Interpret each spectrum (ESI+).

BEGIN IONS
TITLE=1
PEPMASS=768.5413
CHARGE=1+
768.5419 100 C46H74NO8+ precursor
88.0745 64 C4H10NO+
102.0904 15 C5H12NO+
275.0889 10 C15H15O5+
395.3656 8 C29H47+
681.4329 7 C41H61O8+ loss of C5H13N
87.9989 7
END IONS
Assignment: Ion formula probably C46H74NO8+. Observed at 7.1 min.

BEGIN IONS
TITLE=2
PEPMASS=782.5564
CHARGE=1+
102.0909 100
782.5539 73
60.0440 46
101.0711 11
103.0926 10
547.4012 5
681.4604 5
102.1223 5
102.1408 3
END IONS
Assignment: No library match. No confident formula. Fragments with one fitting formula: 101.0711 C4H9N2O+, 60.0440 C2H6NO+. Observed at 7.2 min.

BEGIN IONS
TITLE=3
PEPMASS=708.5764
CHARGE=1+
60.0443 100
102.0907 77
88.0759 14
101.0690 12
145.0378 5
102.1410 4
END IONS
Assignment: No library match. No confident formula. Fragments with one fitting formula: 88.0759 C4H10NO+, 60.0443 C2H6NO+. Observed at 7.2 min.

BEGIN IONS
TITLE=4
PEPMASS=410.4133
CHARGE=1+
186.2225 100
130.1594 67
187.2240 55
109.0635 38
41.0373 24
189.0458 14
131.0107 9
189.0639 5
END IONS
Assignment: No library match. No confident formula. Fragments with one fitting formula: 130.1594 C8H20N+, 41.0373 C3H5+. Observed at 7.6 min.

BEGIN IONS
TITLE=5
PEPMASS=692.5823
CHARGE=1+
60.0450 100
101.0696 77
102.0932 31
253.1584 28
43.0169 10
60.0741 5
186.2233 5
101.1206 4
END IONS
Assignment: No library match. No confident formula. Fragments with one fitting formula: 101.0696 C4H9N2O+, 60.0450 C2H6NO+, 43.0169 C2H3O+. Observed at 7.6 min.

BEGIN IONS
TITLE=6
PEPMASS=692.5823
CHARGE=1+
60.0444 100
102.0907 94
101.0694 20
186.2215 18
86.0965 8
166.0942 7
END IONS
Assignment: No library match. No confident formula. Fragments with one fitting formula: 101.0694 C4H9N2O+, 86.0965 C5H12N+, 60.0444 C2H6NO+. Observed at 7.7 min.

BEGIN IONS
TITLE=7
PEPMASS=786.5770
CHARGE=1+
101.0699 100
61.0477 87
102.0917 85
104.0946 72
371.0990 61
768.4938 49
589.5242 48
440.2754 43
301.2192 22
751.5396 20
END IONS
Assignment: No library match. No confident formula. Losses from the precursor: H2O + NH3 to 751.5396. Fragments with one fitting formula: 102.0917 C5H12NO+, 101.0699 C4H9N2O+. Observed at 7.7 min.

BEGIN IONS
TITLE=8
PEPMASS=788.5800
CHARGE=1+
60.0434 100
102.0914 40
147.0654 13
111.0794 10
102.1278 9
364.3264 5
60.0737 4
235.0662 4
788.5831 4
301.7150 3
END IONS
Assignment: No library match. No confident formula. Fragments with one fitting formula: 102.1278 C6H16N+, 60.0434 C2H6NO+. Observed at 7.7 min.

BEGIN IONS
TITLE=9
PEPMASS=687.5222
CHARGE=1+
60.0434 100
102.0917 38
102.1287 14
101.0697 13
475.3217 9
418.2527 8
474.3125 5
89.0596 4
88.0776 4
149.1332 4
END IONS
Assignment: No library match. No confident formula. Fragments with one fitting formula: 102.1287 C6H16N+, 102.0917 C5H12NO+, 101.0697 C4H9N2O+, 60.0434 C2H6NO+. Observed at 7.8 min.

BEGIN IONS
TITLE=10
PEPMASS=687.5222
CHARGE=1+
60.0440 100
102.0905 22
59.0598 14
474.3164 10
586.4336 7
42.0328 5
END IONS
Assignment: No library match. No confident formula. Fragments with one fitting formula: 60.0440 C2H6NO+, 59.0598 C2H7N2+. Observed at 7.8 min.

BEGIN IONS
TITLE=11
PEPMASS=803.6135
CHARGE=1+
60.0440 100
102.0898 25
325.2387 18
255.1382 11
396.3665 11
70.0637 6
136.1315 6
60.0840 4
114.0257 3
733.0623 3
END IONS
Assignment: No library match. No confident formula. Fragments with one fitting formula: 70.0637 C4H8N+, 60.0440 C2H6NO+. Observed at 7.8 min.

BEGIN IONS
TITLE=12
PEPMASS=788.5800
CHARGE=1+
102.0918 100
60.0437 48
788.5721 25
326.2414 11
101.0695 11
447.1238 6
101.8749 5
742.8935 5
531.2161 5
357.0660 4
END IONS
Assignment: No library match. No confident formula. Fragments with one fitting formula: 102.0918 C5H12NO+, 101.0695 C4H9N2O+, 60.0437 C2H6NO+. Observed at 7.8 min.

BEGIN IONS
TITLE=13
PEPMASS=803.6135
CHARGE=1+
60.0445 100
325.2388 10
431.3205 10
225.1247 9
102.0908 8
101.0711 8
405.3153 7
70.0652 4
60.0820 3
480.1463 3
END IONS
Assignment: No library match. No confident formula. Fragments with one fitting formula: 101.0711 C4H9N2O+, 60.0445 C2H6NO+. Observed at 7.8 min.

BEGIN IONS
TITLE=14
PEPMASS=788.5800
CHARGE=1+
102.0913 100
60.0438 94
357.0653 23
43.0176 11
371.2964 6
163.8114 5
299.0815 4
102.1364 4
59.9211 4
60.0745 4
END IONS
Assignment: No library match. No confident formula. Fragments with one fitting formula: 60.0438 C2H6NO+, 43.0176 C2H3O+. Observed at 7.9 min.

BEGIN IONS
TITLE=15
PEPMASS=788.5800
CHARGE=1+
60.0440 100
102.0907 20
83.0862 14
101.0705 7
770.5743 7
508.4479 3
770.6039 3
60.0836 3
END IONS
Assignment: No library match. No confident formula. Fragments with one fitting formula: 101.0705 C4H9N2O+, 83.0862 C6H11+, 60.0440 C2H6NO+. Observed at 7.9 min.

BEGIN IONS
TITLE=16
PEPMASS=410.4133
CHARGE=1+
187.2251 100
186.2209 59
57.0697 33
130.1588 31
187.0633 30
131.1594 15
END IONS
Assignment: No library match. No confident formula. Fragments with one fitting formula: 130.1588 C8H20N+, 57.0697 C4H9+. Observed at 7.9 min.

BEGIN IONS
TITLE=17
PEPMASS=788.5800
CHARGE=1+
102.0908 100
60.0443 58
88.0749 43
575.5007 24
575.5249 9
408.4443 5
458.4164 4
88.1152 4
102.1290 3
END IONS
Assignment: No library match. No confident formula. Fragments with one fitting formula: 88.0749 C4H10NO+, 60.0443 C2H6NO+. Observed at 7.9 min.

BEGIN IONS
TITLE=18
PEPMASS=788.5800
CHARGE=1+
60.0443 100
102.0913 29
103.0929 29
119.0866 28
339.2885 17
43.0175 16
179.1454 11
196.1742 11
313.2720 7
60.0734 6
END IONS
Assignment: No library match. No confident formula. Fragments with one fitting formula: 60.0443 C2H6NO+, 43.0175 C2H3O+. Observed at 8.0 min.

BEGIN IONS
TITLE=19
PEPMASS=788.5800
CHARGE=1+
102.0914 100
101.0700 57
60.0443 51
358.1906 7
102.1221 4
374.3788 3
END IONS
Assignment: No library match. No confident formula. Fragments with one fitting formula: 101.0700 C4H9N2O+, 60.0443 C2H6NO+. Observed at 8.1 min.

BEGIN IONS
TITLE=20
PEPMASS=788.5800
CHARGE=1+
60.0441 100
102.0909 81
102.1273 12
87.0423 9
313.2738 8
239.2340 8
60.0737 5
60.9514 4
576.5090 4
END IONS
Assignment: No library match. No confident formula. Fragments with one fitting formula: 102.1273 C6H16N+, 60.0441 C2H6NO+. Observed at 8.1 min.

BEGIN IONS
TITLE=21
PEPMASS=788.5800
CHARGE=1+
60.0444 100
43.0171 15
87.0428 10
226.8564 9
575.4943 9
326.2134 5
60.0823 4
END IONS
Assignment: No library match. No confident formula. Fragments with one fitting formula: 87.0428 C4H7O2+, 60.0444 C2H6NO+, 43.0171 C2H3O+. Observed at 8.2 min.

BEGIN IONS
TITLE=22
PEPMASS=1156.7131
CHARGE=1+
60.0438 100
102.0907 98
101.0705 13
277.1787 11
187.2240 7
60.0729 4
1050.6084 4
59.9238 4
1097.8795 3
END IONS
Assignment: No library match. No confident formula. Fragments with one fitting formula: 101.0705 C4H9N2O+, 60.0438 C2H6NO+. Observed at 8.3 min.

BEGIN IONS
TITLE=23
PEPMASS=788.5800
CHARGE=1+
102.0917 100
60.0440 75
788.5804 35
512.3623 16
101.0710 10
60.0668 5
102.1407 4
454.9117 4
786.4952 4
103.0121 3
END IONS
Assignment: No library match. No confident formula. Fragments with one fitting formula: 102.0917 C5H12NO+, 101.0710 C4H9N2O+, 60.0440 C2H6NO+. Observed at 8.3 min.

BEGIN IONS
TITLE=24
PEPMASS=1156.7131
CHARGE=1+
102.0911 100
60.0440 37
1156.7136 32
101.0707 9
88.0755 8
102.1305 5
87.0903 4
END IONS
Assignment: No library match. No confident formula. Fragments with one fitting formula: 101.0707 C4H9N2O+, 88.0755 C4H10NO+, 60.0440 C2H6NO+. Observed at 8.3 min.

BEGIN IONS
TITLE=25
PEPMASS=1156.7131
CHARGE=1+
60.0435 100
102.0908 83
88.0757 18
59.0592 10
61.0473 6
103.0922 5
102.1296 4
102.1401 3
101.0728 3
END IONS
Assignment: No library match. No confident formula. Fragments with one fitting formula: 88.0757 C4H10NO+, 60.0435 C2H6NO+, 59.0592 C2H7N2+. Observed at 8.3 min.

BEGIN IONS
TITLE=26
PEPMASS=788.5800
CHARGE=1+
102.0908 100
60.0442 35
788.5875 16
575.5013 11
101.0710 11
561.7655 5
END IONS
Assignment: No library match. No confident formula. Fragments with one fitting formula: 101.0710 C4H9N2O+, 60.0442 C2H6NO+. Observed at 8.4 min.

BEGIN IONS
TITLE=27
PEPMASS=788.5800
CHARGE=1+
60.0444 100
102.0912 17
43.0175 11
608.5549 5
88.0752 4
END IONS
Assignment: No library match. No confident formula. Fragments with one fitting formula: 60.0444 C2H6NO+, 43.0175 C2H3O+. Observed at 8.4 min.

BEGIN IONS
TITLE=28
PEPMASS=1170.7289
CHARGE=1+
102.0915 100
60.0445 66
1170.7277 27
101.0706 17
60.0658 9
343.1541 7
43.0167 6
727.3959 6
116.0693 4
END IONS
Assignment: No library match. No confident formula. Fragments with one fitting formula: 101.0706 C4H9N2O+, 60.0445 C2H6NO+, 43.0167 C2H3O+. Observed at 8.4 min.

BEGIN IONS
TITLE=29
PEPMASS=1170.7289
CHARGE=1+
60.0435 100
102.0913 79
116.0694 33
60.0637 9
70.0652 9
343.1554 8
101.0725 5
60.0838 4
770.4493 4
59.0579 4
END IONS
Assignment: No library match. No confident formula. Fragments with one fitting formula: 116.0694 C5H10NO2+, 70.0652 C4H8N+, 60.0435 C2H6NO+. Observed at 8.4 min.

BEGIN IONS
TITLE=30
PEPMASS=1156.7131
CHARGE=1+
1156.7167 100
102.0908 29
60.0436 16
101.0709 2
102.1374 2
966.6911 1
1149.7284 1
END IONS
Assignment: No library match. No confident formula. Fragments with one fitting formula: 101.0709 C4H9N2O+, 60.0436 C2H6NO+. Observed at 8.4 min.

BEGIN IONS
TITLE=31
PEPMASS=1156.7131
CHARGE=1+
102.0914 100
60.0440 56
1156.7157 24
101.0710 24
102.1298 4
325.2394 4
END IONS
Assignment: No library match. No confident formula. Fragments with one fitting formula: 101.0710 C4H9N2O+, 60.0440 C2H6NO+. Observed at 8.4 min.

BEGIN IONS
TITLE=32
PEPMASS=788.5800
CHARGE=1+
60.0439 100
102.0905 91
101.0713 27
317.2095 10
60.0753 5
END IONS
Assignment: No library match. No confident formula. Fragments with one fitting formula: 101.0713 C4H9N2O+, 60.0439 C2H6NO+. Observed at 8.4 min.

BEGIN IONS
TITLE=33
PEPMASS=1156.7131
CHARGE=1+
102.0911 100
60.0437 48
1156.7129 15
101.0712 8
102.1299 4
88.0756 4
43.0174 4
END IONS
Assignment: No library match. No confident formula. Fragments with one fitting formula: 101.0712 C4H9N2O+, 60.0437 C2H6NO+. Observed at 8.4 min.

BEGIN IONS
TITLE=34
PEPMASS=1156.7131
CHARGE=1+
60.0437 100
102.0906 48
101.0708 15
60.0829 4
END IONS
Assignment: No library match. No confident formula. Fragments with one fitting formula: 101.0708 C4H9N2O+, 60.0437 C2H6NO+. Observed at 8.4 min.

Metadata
Sample origin: Thapsia garganica
Preparation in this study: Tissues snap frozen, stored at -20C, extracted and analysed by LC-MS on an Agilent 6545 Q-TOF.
Dataset: Thapsia Chemical Defense
